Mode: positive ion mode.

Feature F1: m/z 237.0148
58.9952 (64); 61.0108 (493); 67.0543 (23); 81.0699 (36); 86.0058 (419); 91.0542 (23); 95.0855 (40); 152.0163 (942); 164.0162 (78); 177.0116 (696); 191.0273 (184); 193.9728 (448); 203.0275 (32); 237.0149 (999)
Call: Tentatively 2-(4,5-dihydro-1,3-thiazol-2-yl)-1,3-benzothiazol-6-ol, Oc1ccc2nc(C3=NCCS3)sc2c1 (C10H8N2OS2, [M+H]+). Class: Benzothiazoles. Estimated probability 0.51. RT = 157 s.
Chance of each structure for C10H8N2OS2 [M+H]+: 2-(4,5-dihydro-1,3-thiazol-2-yl)-1,3-benzothiazol-6-ol, Oc1ccc2nc(C3=NCCS3)sc2c1, p=0.51 | 2-(4,5-dihydro-1,3-thiazol-2-yl)-1,2-benzothiazol-3-one, O=c1c2ccccc2sn1C1=NCCS1, p=0.04 | 2-(4,5-dihydro-1,3-thiazol-2-yl)-1,3-benzothiazol-4-ol, Oc1cccc2sc(C3=NCCS3)nc12, p=0.04 | not listed, p=0.41
Peak formulas, by exact mass: m/z 58.9952 C2H3S+ (loss of C8H6N2OS) | m/z 61.0108 C2H5S+ (loss of C8H4N2OS) | m/z 86.0058 C3H4NS+ (loss of C7H5NOS) | m/z 152.0163 C7H6NOS+ (loss of C3H3NS) | m/z 164.0162 C8H6NOS+ (loss of C2H3NS) | m/z 177.0116 C8H5N2OS+ (loss of C2H4S) | m/z 191.0273 C9H7N2OS+ (loss of CH2S) | m/z 237.0149 C10H9N2OS2+ (precursor)

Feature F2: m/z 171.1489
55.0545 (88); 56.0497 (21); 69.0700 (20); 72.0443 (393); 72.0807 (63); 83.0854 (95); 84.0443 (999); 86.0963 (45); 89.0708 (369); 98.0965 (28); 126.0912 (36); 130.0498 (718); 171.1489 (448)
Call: Ion formula probably C9H19N2O+. Estimated probability 0.57. RT = 202 s.
Peak formulas, by exact mass: m/z 55.0545 C4H7+ (loss of C5H12N2O) | m/z 72.0443 C3H6NO+ (loss of C6H13N) | m/z 72.0807 C4H10N+ (loss of C5H9NO) | m/z 83.0854 C6H11+ (loss of C3H8N2O) | m/z 84.0443 C4H6NO+ (loss of C5H13N) | m/z 86.0963 C5H12N+ (loss of C4H7NO) | m/z 89.0708 C3H9N2O+ (loss of C6H10) | m/z 171.1489 C9H19N2O+ (precursor)

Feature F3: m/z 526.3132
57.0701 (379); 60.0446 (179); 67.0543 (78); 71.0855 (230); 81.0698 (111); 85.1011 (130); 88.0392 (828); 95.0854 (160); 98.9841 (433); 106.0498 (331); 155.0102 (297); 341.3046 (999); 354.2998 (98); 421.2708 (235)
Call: A weak lead: LPS 18:0, C24H48NO9P, [M+H]+. Estimated probability 0.70. RT = 209 s.
Peak formulas, by exact mass: m/z 57.0701 C4H9+ | m/z 60.0446 C2H6NO+ | m/z 67.0543 C5H7+ | m/z 71.0855 C5H11+ | m/z 81.0698 C6H9+ | m/z 85.1011 C6H13+ | m/z 88.0392 C3H6NO2+ | m/z 95.0854 C7H11+ | m/z 98.9841 H4O4P+ | m/z 106.0498 C3H8NO3+ | m/z 155.0102 C3H8O5P+ | m/z 341.3046 C21H41O3+ (loss of C3H8NO6P) | m/z 354.2998 C21H40NO3+ (loss of C3H9O6P) | m/z 421.2708 C21H42O6P+ (loss of C3H7NO3)

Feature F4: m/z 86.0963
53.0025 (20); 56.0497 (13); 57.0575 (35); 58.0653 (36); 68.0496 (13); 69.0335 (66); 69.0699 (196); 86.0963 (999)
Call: Ion C5H12N+, likely [M+H]+ of C5H11N; structure open. Estimated probability 0.80. RT = 156 s.
Chance of each structure for C5H11N [M+H]+: pentan-2-imine, CCCC(C)=N, p=0.05 | Piperidine, C1CCNCC1, p=0.05 | not listed, p=0.90
Peak formulas, by exact mass: m/z 56.0497 C3H6N+ (loss of C2H6) | m/z 58.0653 C3H8N+ (loss of C2H4) | m/z 69.0699 C5H9+ (loss of NH3) | m/z 86.0963 C5H12N+ (precursor)

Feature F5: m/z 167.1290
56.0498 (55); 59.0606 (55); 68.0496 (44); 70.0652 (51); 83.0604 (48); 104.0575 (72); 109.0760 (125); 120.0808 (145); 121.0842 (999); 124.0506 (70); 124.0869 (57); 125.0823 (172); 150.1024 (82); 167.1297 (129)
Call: Ion formula probably C8H15N4+. Some main peaks are unassigned, so the spectrum may be mixed. RT = 222 s

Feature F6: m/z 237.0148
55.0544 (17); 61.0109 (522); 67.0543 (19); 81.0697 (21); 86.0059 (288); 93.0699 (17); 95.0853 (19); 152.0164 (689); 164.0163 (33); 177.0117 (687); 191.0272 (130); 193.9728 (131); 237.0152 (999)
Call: Tentatively 2-(4,5-dihydro-1,3-thiazol-2-yl)-1,3-benzothiazol-6-ol, Oc1ccc2nc(C3=NCCS3)sc2c1 (C10H8N2OS2, [M+H]+). Estimated probability 0.52. RT = 202 s.
Chance of each structure for C10H8N2OS2 [M+H]+: 2-(4,5-dihydro-1,3-thiazol-2-yl)-1,3-benzothiazol-6-ol, Oc1ccc2nc(C3=NCCS3)sc2c1, p=0.52 | 2-(4,5-dihydro-1,3-thiazol-2-yl)-1,2-benzothiazol-3-one, O=c1c2ccccc2sn1C1=NCCS1, p=0.04 | 2-(4,5-dihydro-1,3-thiazol-2-yl)-1,3-benzothiazol-4-ol, Oc1cccc2sc(C3=NCCS3)nc12, p=0.04 | not listed, p=0.40
Peak formulas, by exact mass: m/z 61.0109 C2H5S+ (loss of C8H4N2OS) | m/z 86.0059 C3H4NS+ (loss of C7H5NOS) | m/z 152.0164 C7H6NOS+ (loss of C3H3NS) | m/z 164.0163 C8H6NOS+ (loss of C2H3NS) | m/z 177.0117 C8H5N2OS+ (loss of C2H4S) | m/z 191.0272 C9H7N2OS+ (loss of CH2S) | m/z 237.0152 C10H9N2OS2+ (precursor)

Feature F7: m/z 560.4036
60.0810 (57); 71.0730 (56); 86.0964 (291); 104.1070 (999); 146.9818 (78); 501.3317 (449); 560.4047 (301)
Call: Probably LPC O-20:0, C28H60NO6P, as [M+Na]+. Estimated probability 0.78. RT = 195 s.
Peak formulas, by exact mass: m/z 60.0810 C3H10N+ | m/z 86.0964 C5H12N+ | m/z 104.1070 C5H14NO+ | m/z 146.9818 C2H5NaO4P+ | m/z 501.3317 C25H51NaO6P+ (loss of C3H9N) | m/z 560.4047 C28H60NNaO6P+ (precursor)

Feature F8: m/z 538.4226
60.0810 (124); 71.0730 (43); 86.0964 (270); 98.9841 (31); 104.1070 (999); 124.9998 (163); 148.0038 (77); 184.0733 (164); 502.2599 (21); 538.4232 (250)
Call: Ion C28H61NO6P+, likely [M+H]+ of C28H60NO6P; structure open. Class: Glycerophospholipids. Estimated probability 0.88. RT = 215 s.
Peak formulas, by exact mass: m/z 60.0810 C3H10N+ | m/z 86.0964 C5H12N+ | m/z 104.1070 C5H14NO+ | m/z 124.9998 C2H6O4P+ | m/z 184.0733 C5H15NO4P+ | m/z 538.4232 C28H61NO6P+ (precursor)

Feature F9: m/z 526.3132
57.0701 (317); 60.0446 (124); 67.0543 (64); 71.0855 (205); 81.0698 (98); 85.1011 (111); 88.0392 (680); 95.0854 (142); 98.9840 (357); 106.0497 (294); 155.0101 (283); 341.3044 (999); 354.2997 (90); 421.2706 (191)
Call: A weak lead: LPS 18:0, C24H48NO9P, [M+H]+. Estimated probability 0.70. RT = 188 s.
Peak formulas, by exact mass: m/z 57.0701 C4H9+ | m/z 60.0446 C2H6NO+ | m/z 67.0543 C5H7+ | m/z 71.0855 C5H11+ | m/z 81.0698 C6H9+ | m/z 85.1011 C6H13+ | m/z 88.0392 C3H6NO2+ | m/z 95.0854 C7H11+ | m/z 98.9840 H4O4P+ | m/z 106.0497 C3H8NO3+ | m/z 155.0101 C3H8O5P+ | m/z 341.3044 C21H41O3+ (loss of C3H8NO6P) | m/z 354.2997 C21H40NO3+ (loss of C3H9O6P) | m/z 421.2706 C21H42O6P+ (loss of C3H7NO3)

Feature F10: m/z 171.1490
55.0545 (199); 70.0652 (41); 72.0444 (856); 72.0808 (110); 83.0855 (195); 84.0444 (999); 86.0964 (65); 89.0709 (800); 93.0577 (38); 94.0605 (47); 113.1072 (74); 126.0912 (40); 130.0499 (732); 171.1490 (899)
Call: Ion formula probably C9H19N2O+. Estimated probability 0.57. RT = 225 s.
Peak formulas, by exact mass: m/z 55.0545 C4H7+ (loss of C5H12N2O) | m/z 70.0652 C4H8N+ (loss of C5H11NO) | m/z 72.0444 C3H6NO+ (loss of C6H13N) | m/z 72.0808 C4H10N+ (loss of C5H9NO) | m/z 83.0855 C6H11+ (loss of C3H8N2O) | m/z 84.0444 C4H6NO+ (loss of C5H13N) | m/z 86.0964 C5H12N+ (loss of C4H7NO) | m/z 89.0709 C3H9N2O+ (loss of C6H10) | m/z 113.1072 C6H13N2+ (loss of C3H6O) | m/z 126.0912 C7H12NO+ (loss of C2H7N) | m/z 171.1490 C9H19N2O+ (precursor)

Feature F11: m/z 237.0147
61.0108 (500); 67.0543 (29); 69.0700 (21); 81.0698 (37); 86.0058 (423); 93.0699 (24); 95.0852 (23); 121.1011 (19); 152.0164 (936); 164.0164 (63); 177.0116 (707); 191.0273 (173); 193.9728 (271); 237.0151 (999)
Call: Tentatively 2-(4,5-dihydro-1,3-thiazol-2-yl)-1,3-benzothiazol-6-ol, Oc1ccc2nc(C3=NCCS3)sc2c1 (C10H8N2OS2, [M+H]+). Class: Benzothiazoles. Estimated probability 0.52. RT = 190 s.
Chance of each structure for C10H8N2OS2 [M+H]+: 2-(4,5-dihydro-1,3-thiazol-2-yl)-1,3-benzothiazol-6-ol, Oc1ccc2nc(C3=NCCS3)sc2c1, p=0.52 | 2-(4,5-dihydro-1,3-thiazol-2-yl)-1,2-benzothiazol-3-one, O=c1c2ccccc2sn1C1=NCCS1, p=0.04 | 2-(4,5-dihydro-1,3-thiazol-2-yl)-1,3-benzothiazol-4-ol, Oc1cccc2sc(C3=NCCS3)nc12, p=0.04 | not listed, p=0.40
Peak formulas, by exact mass: m/z 61.0108 C2H5S+ (loss of C8H4N2OS) | m/z 86.0058 C3H4NS+ (loss of C7H5NOS) | m/z 152.0164 C7H6NOS+ (loss of C3H3NS) | m/z 164.0164 C8H6NOS+ (loss of C2H3NS) | m/z 177.0116 C8H5N2OS+ (loss of C2H4S) | m/z 191.0273 C9H7N2OS+ (loss of CH2S) | m/z 237.0151 C10H9N2OS2+ (precursor)

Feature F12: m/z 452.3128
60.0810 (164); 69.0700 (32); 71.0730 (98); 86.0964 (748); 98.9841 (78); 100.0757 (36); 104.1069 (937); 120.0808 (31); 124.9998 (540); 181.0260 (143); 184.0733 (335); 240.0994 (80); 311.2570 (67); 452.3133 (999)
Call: Ion C22H47NO6P+, likely [M+H]+ of C22H46NO6P; structure open. Estimated probability 0.98. RT = 172 s.
Peak formulas, by exact mass: m/z 60.0810 C3H10N+ | m/z 86.0964 C5H12N+ | m/z 98.9841 H4O4P+ | m/z 104.1069 C5H14NO+ | m/z 124.9998 C2H6O4P+ | m/z 181.0260 C5H10O5P+ | m/z 184.0733 C5H15NO4P+ | m/z 240.0994 C8H19NO5P+ | m/z 311.2570 C19H35O3+ (loss of C3H12NO3P) | m/z 452.3133 C22H47NO6P+ (precursor)

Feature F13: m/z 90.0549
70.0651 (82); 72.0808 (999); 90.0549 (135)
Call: The ion is C3H8NO2+. Some main peaks are unassigned, so the spectrum may be mixed. RT = 210 s

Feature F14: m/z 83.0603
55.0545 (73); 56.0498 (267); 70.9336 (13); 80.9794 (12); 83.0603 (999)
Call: Ion C4H7N2+, likely [M+H]+ of C4H6N2; structure open. A better scan would help confirm this. Estimated probability 0.92. RT = 177 s.
Chance of each structure for C4H6N2 [M+H]+: Fomepizole, Cc1cn[nH]c1, p=0.30 | 2-Methylimidazole, Cc1ncc[nH]1, p=0.07 | 4-methylimidazole, Cc1cnc[nH]1, p=0.06 | not listed, p=0.57
Peak formulas, by exact mass: m/z 56.0498 C3H6N+ (loss of HCN) | m/z 83.0603 C4H7N2+ (precursor)

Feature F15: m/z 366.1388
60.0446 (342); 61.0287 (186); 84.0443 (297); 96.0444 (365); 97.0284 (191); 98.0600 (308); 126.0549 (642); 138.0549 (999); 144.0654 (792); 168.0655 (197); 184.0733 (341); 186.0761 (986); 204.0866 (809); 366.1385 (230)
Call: Losses from the precursor: C6H10O5 to 204.0866, C6H12O6 to 186.0761. Fragments with one fitting formula: 168.0655 C8H10NO3+, 144.0654 C6H10NO3+, 138.0549 C7H8NO2+, 126.0549 C6H8NO2+, 98.0600 C5H8NO+, 97.0284 C5H5O2+, 96.0444 C5H6NO+, 84.0443 C4H6NO+, 61.0287 C2H5O2+, 60.0446 C2H6NO+. RT = 212 s

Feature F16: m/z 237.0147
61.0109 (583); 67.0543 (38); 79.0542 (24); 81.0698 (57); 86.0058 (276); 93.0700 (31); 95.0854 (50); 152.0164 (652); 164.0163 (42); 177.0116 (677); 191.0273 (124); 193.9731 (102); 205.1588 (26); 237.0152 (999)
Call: Tentatively 2-(4,5-dihydro-1,3-thiazol-2-yl)-1,3-benzothiazol-6-ol, Oc1ccc2nc(C3=NCCS3)sc2c1 (C10H8N2OS2, [M+H]+). Estimated probability 0.52. RT = 214 s.
Chance of each structure for C10H8N2OS2 [M+H]+: 2-(4,5-dihydro-1,3-thiazol-2-yl)-1,3-benzothiazol-6-ol, Oc1ccc2nc(C3=NCCS3)sc2c1, p=0.52 | 2-(4,5-dihydro-1,3-thiazol-2-yl)-1,2-benzothiazol-3-one, O=c1c2ccccc2sn1C1=NCCS1, p=0.04 | 2-(4,5-dihydro-1,3-thiazol-2-yl)-1,3-benzothiazol-4-ol, Oc1cccc2sc(C3=NCCS3)nc12, p=0.04 | not listed, p=0.40
Peak formulas, by exact mass: m/z 61.0109 C2H5S+ (loss of C8H4N2OS) | m/z 86.0058 C3H4NS+ (loss of C7H5NOS) | m/z 152.0164 C7H6NOS+ (loss of C3H3NS) | m/z 164.0163 C8H6NOS+ (loss of C2H3NS) | m/z 177.0116 C8H5N2OS+ (loss of C2H4S) | m/z 191.0273 C9H7N2OS+ (loss of CH2S) | m/z 237.0152 C10H9N2OS2+ (precursor)

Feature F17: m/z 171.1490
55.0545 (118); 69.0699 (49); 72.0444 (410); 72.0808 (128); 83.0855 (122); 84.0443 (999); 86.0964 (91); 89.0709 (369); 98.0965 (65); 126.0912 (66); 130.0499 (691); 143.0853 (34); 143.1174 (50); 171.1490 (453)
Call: Ion formula probably C9H19N2O+. Estimated probability 0.57. RT = 158 s.
Peak formulas, by exact mass: m/z 55.0545 C4H7+ (loss of C5H12N2O) | m/z 69.0699 C5H9+ (loss of C4H10N2O) | m/z 72.0444 C3H6NO+ (loss of C6H13N) | m/z 72.0808 C4H10N+ (loss of C5H9NO) | m/z 83.0855 C6H11+ (loss of C3H8N2O) | m/z 84.0443 C4H6NO+ (loss of C5H13N) | m/z 86.0964 C5H12N+ (loss of C4H7NO) | m/z 89.0709 C3H9N2O+ (loss of C6H10) | m/z 98.0965 C6H12N+ (loss of C3H7NO) | m/z 126.0912 C7H12NO+ (loss of C2H7N) | m/z 143.1174 C7H15N2O+ (loss of C2H4) | m/z 171.1490 C9H19N2O+ (precursor)

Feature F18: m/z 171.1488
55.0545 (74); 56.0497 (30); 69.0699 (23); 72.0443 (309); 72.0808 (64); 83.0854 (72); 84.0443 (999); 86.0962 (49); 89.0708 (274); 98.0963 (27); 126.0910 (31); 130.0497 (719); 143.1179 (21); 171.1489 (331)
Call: Ion C9H19N2O+, likely [M+H]+ of C9H18N2O; structure open. Estimated probability 0.79. RT = 183 s.
Peak formulas, by exact mass: m/z 55.0545 C4H7+ (loss of C5H12N2O) | m/z 72.0443 C3H6NO+ (loss of C6H13N) | m/z 72.0808 C4H10N+ (loss of C5H9NO) | m/z 83.0854 C6H11+ (loss of C3H8N2O) | m/z 84.0443 C4H6NO+ (loss of C5H13N) | m/z 86.0962 C5H12N+ (loss of C4H7NO) | m/z 89.0708 C3H9N2O+ (loss of C6H10) | m/z 171.1489 C9H19N2O+ (precursor)

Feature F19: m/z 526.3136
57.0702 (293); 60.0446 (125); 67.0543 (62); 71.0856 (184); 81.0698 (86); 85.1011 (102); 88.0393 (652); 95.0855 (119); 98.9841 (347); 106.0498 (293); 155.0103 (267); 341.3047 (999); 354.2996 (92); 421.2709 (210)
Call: A weak lead: LPS 18:0, C24H48NO9P, [M+H]+. Estimated probability 0.70. RT = 199 s.
Peak formulas, by exact mass: m/z 57.0702 C4H9+ | m/z 60.0446 C2H6NO+ | m/z 67.0543 C5H7+ | m/z 71.0856 C5H11+ | m/z 81.0698 C6H9+ | m/z 85.1011 C6H13+ | m/z 88.0393 C3H6NO2+ | m/z 95.0855 C7H11+ | m/z 98.9841 H4O4P+ | m/z 106.0498 C3H8NO3+ | m/z 155.0103 C3H8O5P+ | m/z 341.3047 C21H41O3+ (loss of C3H8NO6P) | m/z 354.2996 C21H40NO3+ (loss of C3H9O6P) | m/z 421.2709 C21H42O6P+ (loss of C3H7NO3)

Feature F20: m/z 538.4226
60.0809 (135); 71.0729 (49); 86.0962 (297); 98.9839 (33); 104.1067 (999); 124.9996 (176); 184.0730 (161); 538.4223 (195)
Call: Ion C28H61NO6P+, likely [M+H]+ of C28H60NO6P; structure open. Estimated probability 0.88. RT = 193 s.
Peak formulas, by exact mass: m/z 60.0809 C3H10N+ | m/z 86.0962 C5H12N+ | m/z 104.1067 C5H14NO+ | m/z 124.9996 C2H6O4P+ | m/z 184.0730 C5H15NO4P+ | m/z 538.4223 C28H61NO6P+ (precursor)

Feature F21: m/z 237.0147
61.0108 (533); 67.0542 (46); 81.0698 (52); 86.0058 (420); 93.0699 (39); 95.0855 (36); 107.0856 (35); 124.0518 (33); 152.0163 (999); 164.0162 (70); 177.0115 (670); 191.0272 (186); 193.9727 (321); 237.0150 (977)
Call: Tentatively 2-(4,5-dihydro-1,3-thiazol-2-yl)-1,3-benzothiazol-6-ol, Oc1ccc2nc(C3=NCCS3)sc2c1 (C10H8N2OS2, [M+H]+). Class: Benzothiazoles. Estimated probability 0.52. RT = 180 s.
Chance of each structure for C10H8N2OS2 [M+H]+: 2-(4,5-dihydro-1,3-thiazol-2-yl)-1,3-benzothiazol-6-ol, Oc1ccc2nc(C3=NCCS3)sc2c1, p=0.52 | 2-(4,5-dihydro-1,3-thiazol-2-yl)-1,2-benzothiazol-3-one, O=c1c2ccccc2sn1C1=NCCS1, p=0.04 | 2-(4,5-dihydro-1,3-thiazol-2-yl)-1,3-benzothiazol-4-ol, Oc1cccc2sc(C3=NCCS3)nc12, p=0.04 | not listed, p=0.40
Peak formulas, by exact mass: m/z 61.0108 C2H5S+ (loss of C8H4N2OS) | m/z 86.0058 C3H4NS+ (loss of C7H5NOS) | m/z 152.0163 C7H6NOS+ (loss of C3H3NS) | m/z 164.0162 C8H6NOS+ (loss of C2H3NS) | m/z 177.0115 C8H5N2OS+ (loss of C2H4S) | m/z 191.0272 C9H7N2OS+ (loss of CH2S) | m/z 237.0150 C10H9N2OS2+ (precursor)

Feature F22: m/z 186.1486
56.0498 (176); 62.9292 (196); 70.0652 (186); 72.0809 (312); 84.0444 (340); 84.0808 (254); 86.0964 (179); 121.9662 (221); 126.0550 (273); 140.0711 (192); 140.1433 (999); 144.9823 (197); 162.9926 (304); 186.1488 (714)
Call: Ion C10H20NO2+, likely [M+H]+ of C10H19NO2; structure open. Estimated probability 0.79. RT = 219 s.
Chance of each structure for C10H19NO2 [M+H]+: 3-methyl-2-(pent-4-enylamino)butanoic acid, C=CCCCNC(C(=O)O)C(C)C, p=0.06 | 2-(cyclopentylamino)-3-methylbutanoic acid, CC(C)C(NC1CCCC1)C(=O)O, p=0.05 | 3-methyl-2-(3-methylbut-2-enylamino)butanoic acid, CC(C)=CCNC(C(=O)O)C(C)C, p=0.04 | not listed, p=0.85
Peak formulas, by exact mass: m/z 56.0498 C3H6N+ (loss of C7H14O2) | m/z 70.0652 C4H8N+ (loss of C6H12O2) | m/z 72.0809 C4H10N+ (loss of C6H10O2) | m/z 84.0444 C4H6NO+ (loss of C6H14O) | m/z 84.0808 C5H10N+ (loss of C5H10O2) | m/z 86.0964 C5H12N+ (loss of C5H8O2) | m/z 140.1433 C9H18N+ (loss of CH2O2) | m/z 186.1488 C10H20NO2+ (precursor)

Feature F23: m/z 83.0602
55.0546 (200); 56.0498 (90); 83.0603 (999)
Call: Ion C4H7N2+, likely [M+H]+ of C4H6N2; structure open. RT = 156 s

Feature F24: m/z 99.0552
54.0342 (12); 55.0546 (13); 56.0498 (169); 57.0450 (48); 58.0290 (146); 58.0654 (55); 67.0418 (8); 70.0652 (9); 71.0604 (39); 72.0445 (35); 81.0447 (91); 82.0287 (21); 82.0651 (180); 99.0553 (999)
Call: The ion is C4H7N2O+. Estimated probability 1.00. RT = 224 s.
Peak formulas, by exact mass: m/z 54.0342 C3H4N+ (loss of CH3NO) | m/z 56.0498 C3H6N+ (loss of HNCO) | m/z 57.0450 C2H5N2+ (loss of C2H2O) | m/z 58.0290 C2H4NO+ (loss of C2H3N) | m/z 71.0604 C3H7N2+ (loss of CO) | m/z 72.0445 C3H6NO+ (loss of HCN) | m/z 81.0447 C4H5N2+ (loss of H2O) | m/z 82.0287 C4H4NO+ (loss of NH3) | m/z 99.0553 C4H7N2O+ (precursor)

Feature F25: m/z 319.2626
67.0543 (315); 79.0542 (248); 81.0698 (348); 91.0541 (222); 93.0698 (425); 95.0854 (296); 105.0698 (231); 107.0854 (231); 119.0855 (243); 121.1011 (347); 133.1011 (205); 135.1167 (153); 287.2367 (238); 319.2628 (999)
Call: A weak lead: FA 20:3;O methyl ester, C21H36O3, [M+H-H2O]+. Estimated probability 0.74. RT = 219 s.
Peak formulas, by exact mass: m/z 67.0543 C5H7+ | m/z 79.0542 C6H7+ | m/z 81.0698 C6H9+ | m/z 91.0541 C7H7+ | m/z 93.0698 C7H9+ | m/z 95.0854 C7H11+ | m/z 105.0698 C8H9+ | m/z 107.0854 C8H11+ | m/z 119.0855 C9H11+ | m/z 121.1011 C9H13+ (loss of C12H22O2) | m/z 133.1011 C10H13+ (loss of C11H22O2) | m/z 135.1167 C10H15+ (loss of C11H20O2) | m/z 287.2367 C20H31O+ (loss of CH4O) | m/z 319.2628 C21H35O2+ (precursor)

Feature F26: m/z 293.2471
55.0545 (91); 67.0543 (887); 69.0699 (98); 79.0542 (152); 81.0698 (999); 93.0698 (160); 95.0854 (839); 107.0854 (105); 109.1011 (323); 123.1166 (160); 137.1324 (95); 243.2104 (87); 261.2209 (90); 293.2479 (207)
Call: A weak lead: FA 18:3 methyl ester, C19H32O2, [M+H]+. Estimated probability 0.84. RT = 189 s.
Peak formulas, by exact mass: m/z 55.0545 C4H7+ | m/z 67.0543 C5H7+ | m/z 69.0699 C5H9+ | m/z 79.0542 C6H7+ | m/z 81.0698 C6H9+ | m/z 93.0698 C7H9+ | m/z 95.0854 C7H11+ (loss of C12H22O2) | m/z 107.0854 C8H11+ (loss of C11H22O2) | m/z 109.1011 C8H13+ (loss of C11H20O2) | m/z 123.1166 C9H15+ (loss of C10H18O2) | m/z 137.1324 C10H17+ (loss of C9H16O2) | m/z 243.2104 C18H27+ (loss of CH6O2) | m/z 261.2209 C18H29O+ (loss of CH4O) | m/z 293.2479 C19H33O2+ (precursor)

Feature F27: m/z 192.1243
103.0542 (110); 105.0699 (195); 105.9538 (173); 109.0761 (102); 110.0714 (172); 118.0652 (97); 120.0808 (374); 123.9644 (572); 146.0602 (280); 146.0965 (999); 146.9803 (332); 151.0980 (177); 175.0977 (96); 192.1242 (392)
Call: Ion formula probably C9H14N5+. Some main peaks are unassigned, so the spectrum may be mixed. RT = 221 s

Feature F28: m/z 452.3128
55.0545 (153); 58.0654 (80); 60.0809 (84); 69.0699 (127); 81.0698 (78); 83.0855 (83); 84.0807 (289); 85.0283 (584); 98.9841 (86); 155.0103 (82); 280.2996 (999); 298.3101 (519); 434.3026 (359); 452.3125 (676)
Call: A weak lead: LPE O-17:1, C22H46NO6P, [M+H]+. Estimated probability 0.58. RT = 182 s.
Peak formulas, by exact mass: m/z 55.0545 C4H7+ | m/z 58.0654 C3H8N+ | m/z 60.0809 C3H10N+ | m/z 69.0699 C5H9+ | m/z 81.0698 C6H9+ | m/z 83.0855 C6H11+ | m/z 84.0807 C5H10N+ | m/z 85.0283 C4H5O2+ | m/z 98.9841 H4O4P+ | m/z 155.0103 C3H8O5P+ | m/z 280.2996 C19H38N+ (loss of C3H9O6P) | m/z 298.3101 C19H40NO+ (loss of C3H7O5P) | m/z 434.3026 C22H45NO5P+ (loss of H2O) | m/z 452.3125 C22H47NO6P+ (precursor)

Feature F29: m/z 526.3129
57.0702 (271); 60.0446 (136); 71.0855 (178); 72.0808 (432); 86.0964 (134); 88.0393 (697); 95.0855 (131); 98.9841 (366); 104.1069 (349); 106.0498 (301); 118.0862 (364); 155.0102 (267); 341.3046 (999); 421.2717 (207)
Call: A weak lead: LPS 18:0, C24H48NO9P, [M+H]+. Estimated probability 0.68. RT = 167 s.
Peak formulas, by exact mass: m/z 57.0702 C4H9+ | m/z 60.0446 C2H6NO+ | m/z 71.0855 C5H11+ | m/z 72.0808 C4H10N+ | m/z 86.0964 C5H12N+ | m/z 88.0393 C3H6NO2+ | m/z 95.0855 C7H11+ | m/z 98.9841 H4O4P+ | m/z 104.1069 C5H14NO+ | m/z 106.0498 C3H8NO3+ | m/z 118.0862 C5H12NO2+ | m/z 155.0102 C3H8O5P+ | m/z 341.3046 C21H41O3+ (loss of C3H8NO6P) | m/z 421.2717 C21H42O6P+ (loss of C3H7NO3)

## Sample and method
Source: Mus musculus
MS platform: Q Exactive
Time: 12 days post infection
Distance from anus: 15 cm
Health: Chagas disease
Method: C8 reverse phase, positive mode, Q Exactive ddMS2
Treatment: Trypanosoma cruzi infection
Setting: ileum
Material: small intestine tissue
Data set: Mice GIMap Small-Intestine Positive
